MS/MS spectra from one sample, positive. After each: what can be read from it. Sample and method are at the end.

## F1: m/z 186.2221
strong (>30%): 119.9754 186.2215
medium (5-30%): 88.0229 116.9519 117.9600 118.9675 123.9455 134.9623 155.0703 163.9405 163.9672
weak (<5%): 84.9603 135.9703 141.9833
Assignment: Tentative composition C12H28N+. A better scan would help confirm this. Much of the strong signal is not assigned to this ion. Retention time: 432 s.

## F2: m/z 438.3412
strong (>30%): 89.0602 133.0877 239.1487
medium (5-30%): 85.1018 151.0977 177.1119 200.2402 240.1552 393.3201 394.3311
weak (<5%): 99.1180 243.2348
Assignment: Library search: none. Formula: undetermined. Neutral losses: CH3NO to 393.3201. Small ions: 89.0602 C4H9O2+, 85.1018 C6H13+. Commonly read as 89.0602 (polyethylene glycol unit), though other structures fit. Retention time: 439 s.

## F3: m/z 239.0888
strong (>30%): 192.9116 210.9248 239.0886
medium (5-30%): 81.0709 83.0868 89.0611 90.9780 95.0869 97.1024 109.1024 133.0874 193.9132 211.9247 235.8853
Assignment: The ion is C10H16NaO5+. This ion alone may not settle the call. Retention time: 440 s.

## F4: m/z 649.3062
strong (>30%): 155.0701
medium (5-30%): 83.0506 [C5H7O+] 111.0447 [C6H7O2+] 127.0766 [C7H11O2+] 173.0807 [C8H13O4+] 217.1109
weak (<5%): 156.0754 164.9324 274.3139 434.4661 475.1844 [C21H31O12+]
Assignment: Tentative composition C30H49O15+. Retention time: 441 s.
Candidates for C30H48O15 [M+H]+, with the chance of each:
  O=C1CCCCC(=O)OCCOCCOC(=O)CCCCC(=O)OCCOCCOC(=O)CCCCC(=O)OCCOCCO1 (in silico) 0.22
  other 0.78

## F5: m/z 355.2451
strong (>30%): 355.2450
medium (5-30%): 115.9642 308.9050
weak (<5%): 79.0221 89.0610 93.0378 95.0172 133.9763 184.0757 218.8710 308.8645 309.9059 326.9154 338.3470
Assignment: Tentative composition C18H36NaO5+. This ion alone may not settle the call. Retention time: 443 s.

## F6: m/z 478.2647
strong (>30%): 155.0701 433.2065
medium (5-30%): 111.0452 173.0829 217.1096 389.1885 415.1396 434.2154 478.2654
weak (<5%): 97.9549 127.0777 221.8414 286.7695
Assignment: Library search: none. Formula: undetermined. Neutral losses: C2H7N to 433.2065. Small ions: 111.0452 C6H7O2+. Retention time: 445 s.

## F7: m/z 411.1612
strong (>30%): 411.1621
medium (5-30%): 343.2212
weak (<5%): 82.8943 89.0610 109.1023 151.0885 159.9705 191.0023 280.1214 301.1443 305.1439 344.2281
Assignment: Tentative composition C18H28NaO9+. This ion alone may not settle the call. Retention time: 447 s.

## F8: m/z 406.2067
strong (>30%): 155.0702 173.0833 389.1804 [C18H29O9+ (NH3 lost)]
medium (5-30%): 111.0456 [C6H7O2+] 149.0253 156.0757 174.9925 217.1069 [C10H17O5+] 303.1471 [C14H23O7+] 319.1630 321.1573 [C14H25O8+ (C4H7NO lost)] 367.0960 385.1062 390.1917 [C18H30O9+•]
Assignment: [M+NH4]+ of C18H28O9; a weak lead is 1,4,7,14,17-pentaoxacyclotricosane-8,13,18,23-tetrone, O=C1CCCCC(=O)OCCOC(=O)CCCCC(=O)OCCOCCO1 or something close to it. Likely class: Carboxylic acids and derivatives. Retention time: 448 s.
Candidates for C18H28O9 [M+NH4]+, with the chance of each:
  1,4,7,14,17-pentaoxacyclotricosane-8,13,18,23-tetrone, O=C1CCCCC(=O)OCCOC(=O)CCCCC(=O)OCCOCCO1 0.37
  other 0.63

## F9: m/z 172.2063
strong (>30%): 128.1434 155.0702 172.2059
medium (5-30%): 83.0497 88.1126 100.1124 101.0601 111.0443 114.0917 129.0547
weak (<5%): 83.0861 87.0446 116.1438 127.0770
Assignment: Tentative composition C11H26N+. This spectrum alone may not be enough to confirm it. Retention time: 448 s.

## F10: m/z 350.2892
strong (>30%): 81.0705 [C6H9+] 89.0601 151.0963 [C6H15O4+] 335.2950
medium (5-30%): 85.1025 [C6H13+] 95.0869 [C7H11+] 109.1027 [C8H13+] 111.0456 [C6H7O2+] 133.0877 155.0725 184.0757 217.1101 286.1799 304.1873
Assignment: C18H40NO5+; most likely C18H36O5 as [M+NH4]+. No structure assigned. A better scan would help confirm this. Retention time: 449 s.
Candidates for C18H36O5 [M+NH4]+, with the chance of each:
  CCCCCCCCCCCOCCOCCOCCOC=O (in silico) 0.11
  other 0.89

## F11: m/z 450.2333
strong (>30%): 155.0702 433.2065 [C20H33O10+ (NH3 lost)]
medium (5-30%): 83.0497 [C5H7O+] 111.0443 [C6H7O2+] 156.0736 173.0808 [C8H13O4+] 217.1069 [C10H17O5+] 389.1805 [C18H29O9+ (C2H7NO lost)] 434.2099
weak (<5%): 127.0753 129.0547 [C6H9O3+] 435.2118
Assignment: Likely 1,4,7,14,17,20-hexaoxacyclohexacosane-8,13,21,26-tetrone, O=C1CCCCC(=O)OCCOCCOC(=O)CCCCC(=O)OCCOCCO1 (C20H32O10, [M+NH4]+). Likely class: Carboxylic acids and derivatives. Retention time: 451 s.
Candidates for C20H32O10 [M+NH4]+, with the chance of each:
  1,4,7,14,17,20-hexaoxacyclohexacosane-8,13,21,26-tetrone, O=C1CCCCC(=O)OCCOCCOC(=O)CCCCC(=O)OCCOCCO1 0.74
  other 0.26

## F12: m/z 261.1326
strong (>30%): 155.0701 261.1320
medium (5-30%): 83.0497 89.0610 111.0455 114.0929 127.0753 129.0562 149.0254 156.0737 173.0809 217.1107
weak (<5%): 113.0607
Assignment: Likely magnesium adduct ion: MgC12H19N3O2+. Retention time: 451 s.

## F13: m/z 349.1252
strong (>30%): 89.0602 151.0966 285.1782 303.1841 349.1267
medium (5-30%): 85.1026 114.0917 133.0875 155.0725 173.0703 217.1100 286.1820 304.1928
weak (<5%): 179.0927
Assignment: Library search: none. Formula: undetermined. Small ions: 133.0875 C6H13O3+, 89.0602 C4H9O2+, 85.1026 C6H13+. Commonly read as 133.0875 (polyethylene glycol unit), 89.0602 (polyethylene glycol unit), though other structures fit. Retention time: 452 s.

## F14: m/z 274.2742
strong (>30%): 274.2736 [precursor]
medium (5-30%): 88.0771 210.2218 [C14H28N+ (C2H8O2 lost)]
weak (<5%): 83.0868 [C6H11+] 84.9606 87.0450 [C4H7O2+] 95.0867 [C7H11+] 102.0926 102.9714 106.0877 155.0718 212.9234 256.2320 256.2658 [C16H34NO+ (H2O lost)]
Assignment: The ion is C16H36NO2+. A better scan would help confirm this. Retention time: 454 s.

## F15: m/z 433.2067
strong (>30%): 155.0701 433.2064 [precursor]
medium (5-30%): 83.0497 [C5H7O+] 111.0443 [C6H7O2+] 156.0735 173.0807 [C8H13O4+] 217.1068 389.1802
weak (<5%): 127.0754 [C7H11O2+] 129.0546 [C6H9O3+]
Assignment: [M+H]+ of C20H32O10; best candidate, uncertain: 1,4,7,14,17,20-hexaoxacyclohexacosane-8,13,21,26-tetrone, O=C1CCCCC(=O)OCCOCCOC(=O)CCCCC(=O)OCCOCCO1. Likely class: Carboxylic acids and derivatives. Retention time: 455 s.
Candidates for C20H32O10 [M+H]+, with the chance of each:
  1,4,7,14,17,20-hexaoxacyclohexacosane-8,13,21,26-tetrone, O=C1CCCCC(=O)OCCOCCOC(=O)CCCCC(=O)OCCOCCO1 0.67
  other 0.33

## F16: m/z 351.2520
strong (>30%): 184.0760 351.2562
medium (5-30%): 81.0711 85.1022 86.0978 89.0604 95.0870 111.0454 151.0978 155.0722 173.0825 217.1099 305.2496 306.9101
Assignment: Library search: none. Formula: undetermined. Small ions: 111.0454 C6H7O2+, 95.0870 C7H11+, 89.0604 C4H9O2+, 86.0978 C5H12N+, 85.1022 C6H13+, 81.0711 C6H9+. Commonly read as 89.0604 (polyethylene glycol unit), though other structures fit. Retention time: 458 s.

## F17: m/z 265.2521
strong (>30%): 81.0705 [C6H9+] 83.0869 [C6H11+] 95.0859 [C7H11+] 97.1017 [C7H13+] 109.1015 [C8H13+] 220.9060 247.2419 [C18H31+ (H2O lost)] 265.2522 [precursor]
medium (5-30%): 107.0871 [C8H11+] 121.1018 [C9H13+] 123.1171 [C9H15+] 135.1168 [C10H15+] 149.1324 [C11H17+] 238.9168
Assignment: Tentative composition C18H33O+. A better scan would help confirm this. Retention time: 458 s.

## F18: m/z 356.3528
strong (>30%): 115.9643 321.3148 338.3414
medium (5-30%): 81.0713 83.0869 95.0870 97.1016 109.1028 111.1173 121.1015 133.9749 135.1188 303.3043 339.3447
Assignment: The ion is C22H46NO2+. Retention time: 460 s.

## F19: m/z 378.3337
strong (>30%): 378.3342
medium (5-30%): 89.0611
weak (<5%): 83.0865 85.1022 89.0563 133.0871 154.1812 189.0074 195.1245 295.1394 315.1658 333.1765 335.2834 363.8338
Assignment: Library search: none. Formula: undetermined. Small ions: 133.0871 C6H13O3+, 89.0611 C4H9O2+, 85.1022 C6H13+, 83.0865 C6H11+. Commonly read as 133.0871 (polyethylene glycol unit), 89.0611 (polyethylene glycol unit), though other structures fit. Retention time: 463 s.

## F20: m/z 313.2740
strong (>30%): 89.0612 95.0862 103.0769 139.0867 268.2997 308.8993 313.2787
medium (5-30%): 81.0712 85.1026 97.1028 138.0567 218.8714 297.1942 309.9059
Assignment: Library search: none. Formula: undetermined. Small ions: 95.0862 C7H11+, 89.0612 C4H9O2+, 85.1026 C6H13+, 81.0712 C6H9+. Commonly read as 89.0612 (polyethylene glycol unit), though other structures fit. Retention time: 464 s.

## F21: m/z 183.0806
strong (>30%): 105.0338 [C7H5O+ benzoyl]
medium (5-30%): 95.0495 [C6H7O+ (C7H4 lost)] 106.0371 113.9640 114.9565 116.9721 117.9799 155.9746 161.9694 183.0804 [precursor]
weak (<5%): 115.9643 131.9742 132.9670
Assignment: Likely Benzophenone, O=C(c1ccccc1)c1ccccc1 (C13H10O, [M+H]+). Likely class: Benzene and substituted derivatives. Retention time: 466 s.
Candidates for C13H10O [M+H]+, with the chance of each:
  Benzophenone, O=C(c1ccccc1)c1ccccc1 0.78
  other 0.22

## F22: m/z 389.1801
strong (>30%): 149.0233 [C8H5O3+] 155.0702
medium (5-30%): 111.0444 [C6H7O2+] 156.0736 167.0338 [C8H7O4+] 173.0807 [C8H13O4+] 217.1068 389.1802 [precursor]
weak (<5%): 83.0498 127.0753 129.0548
Assignment: [M+H]+ of C18H28O9; best candidate, uncertain: 1,4,7,14,17-pentaoxacyclotricosane-8,13,18,23-tetrone, O=C1CCCCC(=O)OCCOC(=O)CCCCC(=O)OCCOCCO1. Retention time: 467 s.
Candidates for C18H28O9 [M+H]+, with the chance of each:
  1,4,7,14,17-pentaoxacyclotricosane-8,13,18,23-tetrone, O=C1CCCCC(=O)OCCOC(=O)CCCCC(=O)OCCOCCO1 0.64
  other 0.36

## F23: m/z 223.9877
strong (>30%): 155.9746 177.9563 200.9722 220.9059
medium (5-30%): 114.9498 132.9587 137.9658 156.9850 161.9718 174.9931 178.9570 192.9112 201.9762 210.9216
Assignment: Reads as inorganic or metal-containing ion. Retention time: 468 s.

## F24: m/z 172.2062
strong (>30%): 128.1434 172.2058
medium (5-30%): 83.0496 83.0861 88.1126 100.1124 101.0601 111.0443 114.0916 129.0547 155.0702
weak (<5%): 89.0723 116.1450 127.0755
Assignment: Tentative composition C11H26N+. This spectrum alone may not be enough to confirm it. Retention time: 469 s.

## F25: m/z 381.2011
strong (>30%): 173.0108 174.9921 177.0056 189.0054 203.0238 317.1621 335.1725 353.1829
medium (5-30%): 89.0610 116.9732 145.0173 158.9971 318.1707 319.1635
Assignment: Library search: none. Formula: undetermined. Small ions: 89.0610 C4H9O2+. Commonly read as 89.0610 (polyethylene glycol unit), though other structures fit. Retention time: 471 s.

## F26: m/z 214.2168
strong (>30%): 214.2166 [precursor]
medium (5-30%): 87.0455 99.0807 [C6H11O+] 111.0455 116.1436 [C7H18N+ (C6H10O lost)] 128.1448 [C8H18N+ (C5H10O lost)] 129.0557 130.1228 [C7H16NO+ (C6H12 lost)] 155.0722
weak (<5%): 83.0867 [C6H11+] 85.1022 [C6H13+] 115.9652 151.9416 198.2234
Assignment: C13H28NO+; most likely C13H27NO as [M+H]+. No structure assigned. A better scan would help confirm this. Retention time: 473 s.

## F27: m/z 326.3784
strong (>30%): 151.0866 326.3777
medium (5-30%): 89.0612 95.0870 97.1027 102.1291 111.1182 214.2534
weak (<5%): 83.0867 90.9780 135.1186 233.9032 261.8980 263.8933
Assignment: Tentative composition C22H48N+. This spectrum alone may not be enough to confirm it. Retention time: 476 s.

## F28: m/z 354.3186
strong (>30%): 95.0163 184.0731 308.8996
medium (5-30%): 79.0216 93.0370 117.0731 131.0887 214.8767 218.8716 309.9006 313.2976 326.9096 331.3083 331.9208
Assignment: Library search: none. Formula: undetermined. Retention time: 482 s.

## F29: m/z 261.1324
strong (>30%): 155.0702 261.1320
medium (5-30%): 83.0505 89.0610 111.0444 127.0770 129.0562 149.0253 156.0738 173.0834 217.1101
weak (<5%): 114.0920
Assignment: Likely magnesium adduct ion: MgC12H19N3O2+. Retention time: 487 s.

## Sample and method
Species: Homo sapiens
Acquired on: Q Exactive
Preparation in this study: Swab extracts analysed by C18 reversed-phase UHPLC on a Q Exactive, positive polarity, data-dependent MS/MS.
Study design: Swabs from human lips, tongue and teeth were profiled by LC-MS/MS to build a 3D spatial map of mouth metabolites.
Material: mouth swab
Method: C18 RP-UHPLC, Q Exactive, positive mode
Dataset: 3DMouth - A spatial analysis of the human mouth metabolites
